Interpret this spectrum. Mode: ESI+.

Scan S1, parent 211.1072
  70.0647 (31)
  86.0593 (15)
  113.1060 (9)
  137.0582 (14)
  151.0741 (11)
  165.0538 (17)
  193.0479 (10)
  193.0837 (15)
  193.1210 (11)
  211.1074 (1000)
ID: Ion formula probably C10H15N2O3+. Class: Carboxylic acids and derivatives. Retention 1.3 min.
Possible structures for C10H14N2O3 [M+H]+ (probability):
- 0.34 Cyclic-Pro-hyp, O=C1C2CC(O)CN2C(=O)C2CCCN12
- 0.12 CC(=O)CN1CC(=O)N2CCCC2C1=O
- 0.03 5-oxo-1-(pyrrolidine-2-carbonyl)pyrrolidine-2-carbaldehyde, O=CC1CCC(=O)N1C(=O)C1CCCN1
- 0.51 something else
Fragment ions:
- 211.1074 C10H15N2O3+ precursor
- 165.0538 C9H9O3+ (CH6N2 lost)
- 151.0741 C9H11O2+ (CH4N2O lost)
- 113.1060 C6H13N2+ (C4H2O3 lost)
- 86.0593 C4H8NO+
- 70.0647 C4H8N+

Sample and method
Source given for the study: environmental samples
Instrument: LTQ Orbitrap Elite
This injection: material: sea spray aerosol on filter
Title: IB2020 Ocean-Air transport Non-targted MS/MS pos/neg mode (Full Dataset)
